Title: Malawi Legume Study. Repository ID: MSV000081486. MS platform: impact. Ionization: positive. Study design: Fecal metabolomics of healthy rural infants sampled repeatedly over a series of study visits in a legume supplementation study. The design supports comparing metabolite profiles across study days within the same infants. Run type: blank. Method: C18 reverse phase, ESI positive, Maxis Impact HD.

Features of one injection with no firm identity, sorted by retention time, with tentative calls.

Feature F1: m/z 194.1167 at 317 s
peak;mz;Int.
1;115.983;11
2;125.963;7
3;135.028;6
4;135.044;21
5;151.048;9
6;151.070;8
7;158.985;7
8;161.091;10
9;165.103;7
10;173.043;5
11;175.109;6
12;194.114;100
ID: Precursor loses C3H9N to 135.044.

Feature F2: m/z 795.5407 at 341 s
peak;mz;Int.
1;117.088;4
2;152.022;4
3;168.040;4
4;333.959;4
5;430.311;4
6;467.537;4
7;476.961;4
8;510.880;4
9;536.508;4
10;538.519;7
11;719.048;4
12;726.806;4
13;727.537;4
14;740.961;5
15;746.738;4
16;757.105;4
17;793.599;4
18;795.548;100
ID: Tentative composition C39H80NaO14+. Another ion of the same compound would help confirm this.

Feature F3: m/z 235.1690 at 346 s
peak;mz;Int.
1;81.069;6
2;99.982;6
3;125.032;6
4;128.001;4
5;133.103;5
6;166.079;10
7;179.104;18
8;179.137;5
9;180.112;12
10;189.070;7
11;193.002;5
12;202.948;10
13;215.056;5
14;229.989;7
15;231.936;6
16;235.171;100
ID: Tentative composition C15H23O2+. A better scan would help confirm this.

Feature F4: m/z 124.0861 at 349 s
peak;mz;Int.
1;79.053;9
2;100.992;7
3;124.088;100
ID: Composition C6H10N3+; not identified further. A better scan would help confirm this.

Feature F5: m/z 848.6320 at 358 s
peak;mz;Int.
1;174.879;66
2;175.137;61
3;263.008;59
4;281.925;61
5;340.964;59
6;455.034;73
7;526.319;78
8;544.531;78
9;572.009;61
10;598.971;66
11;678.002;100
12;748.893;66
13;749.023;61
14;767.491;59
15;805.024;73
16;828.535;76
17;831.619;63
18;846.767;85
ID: Tentative composition C42H90NO15+. Another ion of the same compound would help confirm this. Much of the strong signal is not assigned to this ion.

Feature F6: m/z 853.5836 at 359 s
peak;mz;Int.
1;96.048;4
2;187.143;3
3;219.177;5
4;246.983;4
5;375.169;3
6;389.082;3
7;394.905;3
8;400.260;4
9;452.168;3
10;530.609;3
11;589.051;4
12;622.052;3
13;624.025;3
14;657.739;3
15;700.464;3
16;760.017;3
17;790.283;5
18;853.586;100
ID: Tentative composition C42H86NaO15+. Another ion of the same compound would help confirm this.

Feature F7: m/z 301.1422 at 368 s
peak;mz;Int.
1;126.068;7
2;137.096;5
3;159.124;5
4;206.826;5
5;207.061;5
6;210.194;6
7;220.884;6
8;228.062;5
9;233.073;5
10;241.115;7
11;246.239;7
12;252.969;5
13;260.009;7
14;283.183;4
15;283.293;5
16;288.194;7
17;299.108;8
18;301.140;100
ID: Tentative composition C16H22NaO4+. A better scan would help confirm this.

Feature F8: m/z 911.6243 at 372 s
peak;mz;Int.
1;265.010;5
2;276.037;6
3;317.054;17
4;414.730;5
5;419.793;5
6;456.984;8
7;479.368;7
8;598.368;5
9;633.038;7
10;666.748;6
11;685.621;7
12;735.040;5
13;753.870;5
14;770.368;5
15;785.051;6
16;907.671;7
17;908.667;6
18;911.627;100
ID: Composition C45H92NaO16+; not identified further. Another ion of the same compound would help confirm this.

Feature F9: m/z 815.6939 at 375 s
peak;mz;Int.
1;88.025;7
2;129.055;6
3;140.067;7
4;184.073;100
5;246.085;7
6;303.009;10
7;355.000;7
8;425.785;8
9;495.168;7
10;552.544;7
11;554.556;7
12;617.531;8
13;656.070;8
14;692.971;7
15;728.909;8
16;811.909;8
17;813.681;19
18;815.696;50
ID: Ion C47H96N2O6P+, likely [M+H]+ of C47H95N2O6P; structure open. A better scan would help confirm this.
Assigned peaks: m/z 129.055 C6H9O3+; m/z 184.073 C5H15NO4P+; m/z 617.531 C36H74O5P+; m/z 815.696 precursor

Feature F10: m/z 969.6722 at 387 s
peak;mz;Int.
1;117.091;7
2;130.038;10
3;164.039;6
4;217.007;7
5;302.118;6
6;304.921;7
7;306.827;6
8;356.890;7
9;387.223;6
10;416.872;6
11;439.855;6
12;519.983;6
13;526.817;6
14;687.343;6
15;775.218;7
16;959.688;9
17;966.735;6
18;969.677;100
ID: Tentative composition C48H98NaO17+. Another ion of the same compound would help confirm this.

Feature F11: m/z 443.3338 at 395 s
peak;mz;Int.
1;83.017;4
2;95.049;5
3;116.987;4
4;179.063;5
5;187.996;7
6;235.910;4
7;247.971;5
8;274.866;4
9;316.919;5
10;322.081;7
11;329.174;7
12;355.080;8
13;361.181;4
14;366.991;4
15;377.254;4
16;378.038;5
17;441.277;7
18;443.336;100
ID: Tentative composition C23H48NaO6+. Another ion of the same compound would help confirm this.

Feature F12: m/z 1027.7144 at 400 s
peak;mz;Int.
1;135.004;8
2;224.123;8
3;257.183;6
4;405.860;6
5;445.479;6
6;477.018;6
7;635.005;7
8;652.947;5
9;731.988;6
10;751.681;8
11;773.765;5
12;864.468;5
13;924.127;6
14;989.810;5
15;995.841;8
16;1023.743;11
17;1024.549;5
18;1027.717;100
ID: Tentative composition C51H104NaO18+. Another ion of the same compound would help confirm this.

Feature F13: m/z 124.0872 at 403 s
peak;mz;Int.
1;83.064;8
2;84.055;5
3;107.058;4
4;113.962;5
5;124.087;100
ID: Composition C6H10N3+; not identified further.

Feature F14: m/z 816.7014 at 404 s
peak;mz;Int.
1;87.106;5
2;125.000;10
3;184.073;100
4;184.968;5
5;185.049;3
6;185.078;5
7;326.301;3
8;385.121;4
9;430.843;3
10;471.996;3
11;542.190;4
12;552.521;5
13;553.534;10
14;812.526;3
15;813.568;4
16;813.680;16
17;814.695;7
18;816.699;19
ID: Tentatively the lipid SM 42:1;O2 (C47H95N2O6P, [M+H]+). What was isolated is the M+1 isotope of that ion.

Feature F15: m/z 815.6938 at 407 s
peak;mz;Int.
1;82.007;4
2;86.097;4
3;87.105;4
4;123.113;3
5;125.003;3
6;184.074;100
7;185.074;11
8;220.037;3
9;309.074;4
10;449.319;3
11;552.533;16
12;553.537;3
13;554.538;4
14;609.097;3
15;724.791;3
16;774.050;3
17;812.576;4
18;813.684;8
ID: Tentatively the lipid SM 42:1;O2 (C47H95N2O6P, [M+H]+). A better scan would help confirm this.
Assigned peaks: m/z 86.097 C5H12N+; m/z 184.074 C5H15NO4P+; m/z 552.533 C35H70NO3+

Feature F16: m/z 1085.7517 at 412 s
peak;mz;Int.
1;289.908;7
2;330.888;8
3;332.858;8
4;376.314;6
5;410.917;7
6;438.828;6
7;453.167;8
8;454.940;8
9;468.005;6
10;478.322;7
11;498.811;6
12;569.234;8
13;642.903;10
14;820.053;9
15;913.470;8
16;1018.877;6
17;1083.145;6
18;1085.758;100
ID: Composition C54H110NaO19+; not identified further. Another ion of the same compound would help confirm this.

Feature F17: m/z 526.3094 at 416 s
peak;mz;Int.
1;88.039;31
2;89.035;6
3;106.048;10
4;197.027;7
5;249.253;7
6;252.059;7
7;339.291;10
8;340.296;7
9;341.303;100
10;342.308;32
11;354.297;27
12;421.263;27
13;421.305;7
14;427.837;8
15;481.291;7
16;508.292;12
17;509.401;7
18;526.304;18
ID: Small ions: 88.039 C3H6NO2+.

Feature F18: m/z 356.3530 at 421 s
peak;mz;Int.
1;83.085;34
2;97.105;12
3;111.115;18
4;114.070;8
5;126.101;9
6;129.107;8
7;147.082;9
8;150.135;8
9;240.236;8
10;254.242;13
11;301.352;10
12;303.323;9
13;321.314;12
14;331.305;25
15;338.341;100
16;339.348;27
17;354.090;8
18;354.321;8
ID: Ion C22H46NO2+, likely [M+H]+ of C22H45NO2; structure open.
Assigned peaks: m/z 83.085 C6H11+; m/z 321.314 C22H41O+ loss of H2O + NH3; m/z 338.341 C22H44NO+ loss of H2O

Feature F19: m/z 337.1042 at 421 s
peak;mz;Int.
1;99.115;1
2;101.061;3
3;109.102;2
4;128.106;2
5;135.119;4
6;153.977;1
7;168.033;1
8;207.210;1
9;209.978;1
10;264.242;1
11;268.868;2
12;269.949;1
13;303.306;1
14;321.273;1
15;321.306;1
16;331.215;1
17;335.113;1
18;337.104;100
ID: Tentative composition C18H18NaO5+. A better scan would help confirm this.

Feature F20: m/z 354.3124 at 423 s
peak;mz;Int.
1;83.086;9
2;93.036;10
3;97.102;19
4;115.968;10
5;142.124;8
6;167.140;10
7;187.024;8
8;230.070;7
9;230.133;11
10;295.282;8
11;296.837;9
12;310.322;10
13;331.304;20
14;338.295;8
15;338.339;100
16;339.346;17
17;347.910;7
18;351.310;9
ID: Small ions: 97.102 C7H13+, 83.086 C6H11+.

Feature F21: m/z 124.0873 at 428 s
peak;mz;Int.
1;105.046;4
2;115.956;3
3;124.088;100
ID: Tentative composition C6H10N3+. A better scan would help confirm this.

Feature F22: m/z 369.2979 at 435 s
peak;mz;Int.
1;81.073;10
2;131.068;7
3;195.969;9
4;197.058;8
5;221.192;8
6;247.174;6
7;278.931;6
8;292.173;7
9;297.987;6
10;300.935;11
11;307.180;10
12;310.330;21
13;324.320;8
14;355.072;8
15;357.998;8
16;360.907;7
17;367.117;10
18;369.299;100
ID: Tentative composition C22H41O4+. A better scan would help confirm this.

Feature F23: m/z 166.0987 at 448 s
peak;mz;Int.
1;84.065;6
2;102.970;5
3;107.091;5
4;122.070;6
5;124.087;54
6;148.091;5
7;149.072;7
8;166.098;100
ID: Formula candidates: C8H12N3O+ 0.69. If right, neutral C8H11N3O, [M+H]+. If C8H12N3O+: fragments: 149.072 C8H9N2O+, 124.087 C6H10N3+. Precursor loses NH3 to 149.072, C2H2O to 124.087.

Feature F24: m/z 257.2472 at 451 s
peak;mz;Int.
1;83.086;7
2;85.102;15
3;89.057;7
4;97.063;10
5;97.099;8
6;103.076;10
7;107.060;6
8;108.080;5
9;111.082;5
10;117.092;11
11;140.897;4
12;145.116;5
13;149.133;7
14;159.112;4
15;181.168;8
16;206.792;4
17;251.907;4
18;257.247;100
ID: Composition C16H33O2+; not identified further.

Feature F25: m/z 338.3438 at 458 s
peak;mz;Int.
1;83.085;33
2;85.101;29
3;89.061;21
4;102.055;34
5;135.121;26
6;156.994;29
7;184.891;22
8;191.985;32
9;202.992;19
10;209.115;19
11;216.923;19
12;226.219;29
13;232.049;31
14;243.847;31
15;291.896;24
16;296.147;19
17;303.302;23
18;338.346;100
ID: Composition C22H44NO+; not identified further. A better scan would help confirm this.
